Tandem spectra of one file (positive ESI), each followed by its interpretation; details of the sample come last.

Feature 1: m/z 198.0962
peak 69.034 / 8 (C4H5O+)
peak 69.070 / 98 (C5H9+)
peak 72.045 / 6 (C3H6NO+)
peak 72.920 / 6
peak 74.097 / 100 (C4H12N+)
peak 80.034 / 5 (CH6NO3+)
peak 100.076 / 10 (C5H10NO+ loss of CH6O5)
peak 111.117 / 39
peak 117.856 / 6
peak 121.101 / 8
peak 123.850 / 7
peak 157.083 / 10
peak 175.961 / 8
peak 181.123 / 8
ID: Best ion formula, uncertain: C6H16NO6+. This ion alone may not settle the call. RT 14.1 min.

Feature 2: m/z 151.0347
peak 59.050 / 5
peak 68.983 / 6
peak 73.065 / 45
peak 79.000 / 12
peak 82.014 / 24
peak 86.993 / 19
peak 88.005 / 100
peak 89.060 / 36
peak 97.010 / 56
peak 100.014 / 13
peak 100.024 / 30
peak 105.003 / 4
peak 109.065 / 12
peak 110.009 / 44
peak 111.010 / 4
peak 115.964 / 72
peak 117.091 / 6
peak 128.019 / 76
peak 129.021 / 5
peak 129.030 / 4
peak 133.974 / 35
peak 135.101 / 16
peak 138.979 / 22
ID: No annotation. RT 14.2 min.

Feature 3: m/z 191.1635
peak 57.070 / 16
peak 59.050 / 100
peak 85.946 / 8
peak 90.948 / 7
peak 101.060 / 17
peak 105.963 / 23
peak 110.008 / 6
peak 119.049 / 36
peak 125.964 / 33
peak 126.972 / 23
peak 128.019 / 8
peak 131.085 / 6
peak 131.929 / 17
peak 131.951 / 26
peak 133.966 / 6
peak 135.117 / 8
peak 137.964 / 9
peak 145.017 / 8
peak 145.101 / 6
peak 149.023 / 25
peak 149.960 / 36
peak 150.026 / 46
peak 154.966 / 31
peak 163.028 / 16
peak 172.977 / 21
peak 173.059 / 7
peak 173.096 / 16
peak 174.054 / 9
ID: Best ion formula, uncertain: C10H23O3+. A better scan would help confirm this. Much of the strong signal is not assigned to this ion. RT 15.0 min.

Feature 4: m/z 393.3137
peak 51.030 / 2
peak 57.070 / 3 (C4H9+)
peak 69.070 / 12 (C5H9+)
peak 81.070 / 4 (C6H9+)
peak 83.086 / 4 (C6H11+)
peak 84.960 / 4
peak 95.085 / 3 (C7H11+)
peak 109.101 / 3 (C8H13+)
peak 112.909 / 3
peak 119.997 / 3
peak 123.117 / 6 (C9H15+)
peak 126.952 / 3
peak 148.923 / 3
peak 149.023 / 23
peak 150.026 / 5
peak 151.029 / 3
peak 173.096 / 12 (C12H13O+)
peak 181.883 / 3
peak 183.116 / 4 (C14H15+)
peak 195.116 / 7 (C15H15+)
peak 213.127 / 7 (C15H17O+)
peak 214.918 / 5
peak 227.142 / 6 (C16H19O+)
peak 232.927 / 4
peak 241.159 / 5 (C17H21O+)
peak 267.172 / 5
peak 393.314 / 100 (C28H41O+ precursor)
ID: Best ion formula, uncertain: C28H41O+. A better scan would help confirm this. RT 14.3 min.
Chance of each structure for C28H44O3 [M+H-2H2O]+: Ergosterol peroxide, CC(C)C(C)C=CC(C)C1CCC2C1(C)CCC1C23C=CC2(CC(O)CCC12C)OO3 (0.29); something else (0.71)

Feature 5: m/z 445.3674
peak 137.060 / 12 (C8H9O2+)
peak 139.075 / 11 (C8H11O2+)
peak 167.070 / 100 (C9H11O3+)
peak 168.073 / 5
ID: Best ion formula, uncertain: C29H49O3+. This ion alone may not settle the call. RT 13.8 min.

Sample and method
The study covers: Bacteria, Fungi
MS platform: Q Exactive Plus
Preparation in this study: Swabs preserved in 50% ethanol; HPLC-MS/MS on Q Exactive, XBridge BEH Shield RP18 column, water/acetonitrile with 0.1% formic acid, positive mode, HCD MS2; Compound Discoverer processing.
Material: building material coupon swab
Setting: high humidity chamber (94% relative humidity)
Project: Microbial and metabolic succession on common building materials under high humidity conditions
